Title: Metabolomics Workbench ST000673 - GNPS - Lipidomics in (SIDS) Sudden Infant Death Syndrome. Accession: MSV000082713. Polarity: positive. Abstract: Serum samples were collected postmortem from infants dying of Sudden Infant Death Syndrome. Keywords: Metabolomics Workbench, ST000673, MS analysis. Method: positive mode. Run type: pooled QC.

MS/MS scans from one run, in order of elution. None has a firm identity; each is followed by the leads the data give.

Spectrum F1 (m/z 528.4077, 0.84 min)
528.410;1000 "C26H58NO9+ (precursor)", 511.385;218 "C26H55O9+", 159.138;62 "C9H19O2+", 493.384;57, 415.214;38, 217.183;36 "C15H23N+•",
173.152;33, 59.052;30, 468.132;27, 119.085;27 "C9H11+", 475.373;22, 203.164;18 "C11H23O3+",
100.112;18, 115.110;15
Ion formula probably C26H58NO9+. A better scan would help confirm this.
Chance of each structure for C26H54O9 [M+NH4]+: 0.36 CCCCCCCCCCOCCOCCOCCOCCOCCOCCOCCOCCO; 0.64 none of these

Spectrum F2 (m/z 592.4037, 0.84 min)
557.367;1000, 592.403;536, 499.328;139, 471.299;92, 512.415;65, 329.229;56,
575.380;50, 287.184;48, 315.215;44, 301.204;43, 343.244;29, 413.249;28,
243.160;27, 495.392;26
Mass differences fit H2O + NH3 to 557.367.

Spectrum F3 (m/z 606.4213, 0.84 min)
571.383;1000 "C31H55O9+", 606.420;331 "C31H60NO10+ (precursor)", 513.342;194 "C28H49O8+", 315.216;145 "C17H31O5+", 485.311;136, 343.247;70 "C19H35O5+",
427.269;61, 257.175;56 "C14H25O4+", 589.392;53 "C31H57O10+", 171.101;45 "C9H15O3+", 229.143;30, 239.164;15,
409.257;13, 125.096;11
Ion C31H60NO10+, likely [M+NH4]+ of C31H56O10; structure open.

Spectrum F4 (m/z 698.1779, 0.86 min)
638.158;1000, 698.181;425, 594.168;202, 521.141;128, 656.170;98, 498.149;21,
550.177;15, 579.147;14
Candidate ion formulas, none certain: C26H36NO21+, score 0.14. Mass differences fit C2H4O2 to 638.158.

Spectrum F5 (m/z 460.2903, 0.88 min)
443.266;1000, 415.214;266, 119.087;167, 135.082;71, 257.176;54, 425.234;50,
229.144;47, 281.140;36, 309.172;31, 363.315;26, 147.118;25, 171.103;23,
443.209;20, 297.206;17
Candidate ion formulas, none certain: C23H42NO8+, score 0.75. The first would be C23H38O8 as [M+NH4]+. Assuming C23H42NO8+: peaks explained: 443.266 C23H39O8+, 257.176 C14H25O4+, 229.144 C12H21O4+, 135.082 C9H11O+, 119.087 C9H11+. Mass differences fit NH3 to 443.266.

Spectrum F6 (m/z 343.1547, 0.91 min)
163.076;1000 "C10H11O2+", 105.035;260, 343.154;103 "C20H23O5+ (precursor)", 308.262;37, 283.176;32, 280.201;26,
234.065;24, 325.209;19, 91.054;18, 287.066;18, 77.042;16, 223.151;16,
326.268;15, 325.269;15
Tentatively Di(propylene glycol) dibenzoate, CC(COCC(C)OC(=O)c1ccccc1)OC(=O)c1ccccc1 (C20H22O5, [M+H]+). Likely class: Benzene and substituted derivatives. A better scan would help confirm this.
Chance of each structure for C20H22O5 [M+H]+: 0.57 Di(propylene glycol) dibenzoate, CC(COCC(C)OC(=O)c1ccccc1)OC(=O)c1ccccc1; 0.10 2-(2-benzoyloxypropoxy)propyl benzoate, CC(COC(=O)c1ccccc1)OCC(C)OC(=O)c1ccccc1; 0.09 3-(3-benzoyloxypropoxy)propyl benzoate, O=C(OCCCOCCCOC(=O)c1ccccc1)c1ccccc1; 0.08 2-(1-benzoyloxypropan-2-yloxy)propyl benzoate, CC(COC(=O)c1ccccc1)OC(C)COC(=O)c1ccccc1; 0.16 none of these

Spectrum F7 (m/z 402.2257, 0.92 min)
133.066;1000 "C9H9O+", 251.129;676 "C14H19O4+", 385.202;234 "C23H29O5+", 402.227;89 "C23H32NO5+ (precursor)", 235.133;33, 171.118;32,
367.193;25, 105.071;22, 339.201;17, 321.186;13, 151.076;10
Ion formula probably C23H32NO5+.

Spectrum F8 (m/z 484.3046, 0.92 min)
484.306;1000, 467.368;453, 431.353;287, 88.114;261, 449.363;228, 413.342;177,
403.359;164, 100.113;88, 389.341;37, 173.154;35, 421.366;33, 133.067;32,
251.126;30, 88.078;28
Small ions: 173.154 C10H21O2+, 100.113 C6H14N+.

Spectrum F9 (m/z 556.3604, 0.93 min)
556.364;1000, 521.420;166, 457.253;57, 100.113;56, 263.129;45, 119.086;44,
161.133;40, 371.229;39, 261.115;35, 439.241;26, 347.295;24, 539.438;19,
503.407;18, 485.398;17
Small ions: 161.133 C12H17+, 119.086 C9H11+.

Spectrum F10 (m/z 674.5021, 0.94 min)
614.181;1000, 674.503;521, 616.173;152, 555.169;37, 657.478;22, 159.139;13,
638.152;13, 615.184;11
Ion formula probably C33H72NO12+. A better scan would help confirm this. Much of the strong signal is not assigned to this ion.

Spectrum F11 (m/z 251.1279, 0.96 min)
133.065;1000 "C9H9O+", 251.129;474 "C14H19O4+ (precursor)", 149.024;239 "C8H5O3+", 105.070;167 "C8H9+", 205.117;96, 233.188;81,
121.035;77, 233.116;74 "C14H17O3+", 149.059;61 "C9H9O2+", 163.073;60, 79.056;59, 130.984;51,
177.057;48, 77.041;44
Ion C14H19O4+, likely [M+H]+ of C14H18O4; structure open. A better scan would help confirm this.
Chance of each structure for C14H18O4 [M+H]+: 0.08 Diisopropyl phthalate, CC(C)OC(=O)c1ccccc1C(=O)OC(C)C; 0.08 Dipropyl phthalate, CCCOC(=O)c1ccccc1C(=O)OCCC; 0.84 none of these

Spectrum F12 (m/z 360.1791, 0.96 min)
163.075;1000 "C10H11O2+", 343.155;238 "C20H23O5+", 105.034;190 "C7H5O+", 360.182;74 "C20H26NO5+ (precursor)", 77.039;14
[M+NH4]+ of C20H22O5; a weak lead is Di(propylene glycol) dibenzoate, CC(COCC(C)OC(=O)c1ccccc1)OC(=O)c1ccccc1 or something close to it.
Chance of each structure for C20H22O5 [M+NH4]+: 0.40 Di(propylene glycol) dibenzoate, CC(COCC(C)OC(=O)c1ccccc1)OC(=O)c1ccccc1; 0.08 3-(3-benzoyloxypropoxy)propyl benzoate, O=C(OCCCOCCCOC(=O)c1ccccc1)c1ccccc1; 0.04 2-(2-benzoyloxypropoxy)propyl benzoate, CC(COC(=O)c1ccccc1)OCC(C)OC(=O)c1ccccc1; 0.03 2-(1-benzoyloxypropan-2-yloxy)propyl benzoate, CC(COC(=O)c1ccccc1)OC(C)COC(=O)c1ccccc1; 0.45 none of these

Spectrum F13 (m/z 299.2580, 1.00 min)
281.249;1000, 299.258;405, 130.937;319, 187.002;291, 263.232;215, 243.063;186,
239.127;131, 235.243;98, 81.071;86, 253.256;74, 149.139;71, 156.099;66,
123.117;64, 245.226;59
Ion formula C18H35O3+; adduct and structure open. A better scan would help confirm this.

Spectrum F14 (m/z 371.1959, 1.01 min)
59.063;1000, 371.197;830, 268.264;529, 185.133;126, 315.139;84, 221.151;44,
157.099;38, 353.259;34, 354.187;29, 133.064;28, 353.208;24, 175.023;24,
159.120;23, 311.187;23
Ion formula C21H27N2O4+; adduct and structure open. This ion alone may not settle the call.

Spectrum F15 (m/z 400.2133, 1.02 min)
88.113;1000, 233.118;356 "C14H17O3+", 133.065;344 "C9H9O+", 187.112;246 "C13H15O+", 400.215;198 "C23H30NO5+ (precursor)", 383.187;129 "C23H27O5+",
159.118;124 "C12H15+", 88.077;106, 337.184;70, 119.087;66, 169.102;39, 157.101;34,
105.069;23, 249.112;21
Ion formula probably C23H30NO5+.

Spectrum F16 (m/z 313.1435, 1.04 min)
149.023;1000 "C8H5O3+", 91.055;671 "C7H7+", 313.143;332 "C19H21O4+ (precursor)", 205.085;278 "C12H13O3+", 239.071;33, 121.027;21,
65.041;18
[M+H]+ of C19H20O4; probably Benzyl butyl phthalate, CCCCOC(=O)c1ccccc1C(=O)OCc1ccccc1 or a near isomer. Likely class: Benzene and substituted derivatives.
Chance of each structure for C19H20O4 [M+H]+: 0.45 Benzyl butyl phthalate, CCCCOC(=O)c1ccccc1C(=O)OCc1ccccc1; 0.55 none of these

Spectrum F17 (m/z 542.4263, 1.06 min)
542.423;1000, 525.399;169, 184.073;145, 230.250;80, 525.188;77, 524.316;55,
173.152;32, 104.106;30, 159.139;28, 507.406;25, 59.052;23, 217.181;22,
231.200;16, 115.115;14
Mass differences fit NH3 to 525.399. Small ions: 104.106 C5H14NO+. Possible markers: 104.106 (choline).

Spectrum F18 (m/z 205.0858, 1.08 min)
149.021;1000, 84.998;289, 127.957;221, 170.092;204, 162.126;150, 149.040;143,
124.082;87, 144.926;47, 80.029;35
Ion formula C12H13O3+; adduct and structure open. A better scan would help confirm this. Much of the strong signal is not assigned to this ion.

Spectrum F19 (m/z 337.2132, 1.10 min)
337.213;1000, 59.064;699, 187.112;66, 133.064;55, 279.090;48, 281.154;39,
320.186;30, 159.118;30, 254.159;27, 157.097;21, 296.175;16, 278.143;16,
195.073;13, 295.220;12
Ion formula probably C18H34KO3+. This ion alone may not settle the call.

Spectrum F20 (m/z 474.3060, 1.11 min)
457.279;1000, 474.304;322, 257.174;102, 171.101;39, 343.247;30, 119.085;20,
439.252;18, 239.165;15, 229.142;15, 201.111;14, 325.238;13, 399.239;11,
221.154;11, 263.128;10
Candidate ion formulas, none certain: C24H44NO8+, score 0.88. The first would be C24H40O8 as [M+NH4]+. Assuming C24H44NO8+: main product ions: 457.279 C24H41O8+, 257.174 C14H25O4+. Mass differences fit NH3 to 457.279.

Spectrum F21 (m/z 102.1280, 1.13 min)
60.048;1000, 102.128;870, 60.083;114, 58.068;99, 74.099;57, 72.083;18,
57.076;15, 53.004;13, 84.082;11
Ion formula probably C6H16N+.

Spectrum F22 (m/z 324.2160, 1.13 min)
324.217;1000 "C18H30NO4+ (precursor)", 149.023;495 "C8H5O3+", 279.160;439 "C16H23O4+", 205.087;148, 279.088;99, 307.229;99,
223.115;92, 261.146;68, 282.185;66, 223.096;58 "C12H15O4+", 289.197;57, 139.013;50,
307.184;49, 289.173;48
Ion formula probably C18H30NO4+. A better scan would help confirm this.

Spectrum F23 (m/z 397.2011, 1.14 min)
397.201;1000 "C24H29O5+ (precursor)", 135.080;291 "C9H11O+", 263.128;276 "C15H19O4+", 207.102;235 "C12H15O3+", 119.087;219 "C9H11+", 133.065;137 "C9H9O+",
107.086;106 "C8H11+", 199.112;60 "C14H15O+", 171.119;45, 149.098;39, 129.056;38, 157.101;33 "C12H13+",
145.101;32 "C11H13+", 101.024;32 "C4H5O3+"
Ion formula probably C24H29O5+.
Chance of each structure for C24H30O6 [M+H-H2O]+: 0.10 Dimethyldibenzylidene sorbitol, Cc1ccc(C2OC3COC(c4ccc(C)c(C)c4)OC3C(C(O)CO)O2)cc1C; 0.03 Cc1cc(C)cc(C2OC3COC(c4cc(C)cc(C)c4)OC3C(C(O)CO)O2)c1; 0.87 none of these

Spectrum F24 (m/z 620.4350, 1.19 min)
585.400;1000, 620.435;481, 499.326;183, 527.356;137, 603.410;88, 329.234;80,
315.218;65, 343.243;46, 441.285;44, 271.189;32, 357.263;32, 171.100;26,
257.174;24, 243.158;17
Mass differences fit H2O + NH3 to 585.400.

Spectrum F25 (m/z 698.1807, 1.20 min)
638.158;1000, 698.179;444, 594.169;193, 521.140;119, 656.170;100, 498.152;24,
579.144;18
Mass differences fit C2H2O to 656.170, C2H4O2 to 638.158.

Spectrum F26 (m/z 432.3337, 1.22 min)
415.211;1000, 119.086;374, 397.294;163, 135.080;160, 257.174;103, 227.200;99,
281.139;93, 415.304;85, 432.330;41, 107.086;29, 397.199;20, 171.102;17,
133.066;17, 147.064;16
Ion formula probably C23H46NO6+.

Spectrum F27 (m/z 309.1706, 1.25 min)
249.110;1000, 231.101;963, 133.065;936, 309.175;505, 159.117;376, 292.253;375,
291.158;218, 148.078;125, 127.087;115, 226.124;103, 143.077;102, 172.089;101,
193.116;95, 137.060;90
Small ions: 159.117 C12H15+, 127.087 C6H11N2O+.

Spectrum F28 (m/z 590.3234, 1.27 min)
590.319;1000 "C30H50NNaO7P+ (precursor)", 531.246;446 "C27H41NaO7P+", 573.397;44, 104.108;38 "C5H14NO+", 407.253;23 "C18H41NaO6P+", 530.121;17,
146.983;16, 291.231;16, 385.278;14, 447.255;13, 487.226;13, 133.085;7,
508.283;7, 177.109;6
Probably LPC 22:6, C30H50NO7P, as [M+Na]+.

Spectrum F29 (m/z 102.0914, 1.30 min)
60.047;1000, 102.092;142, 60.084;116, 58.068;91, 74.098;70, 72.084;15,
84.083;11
Ion formula probably C5H12NO+. Much of the strong signal is not assigned to this ion.
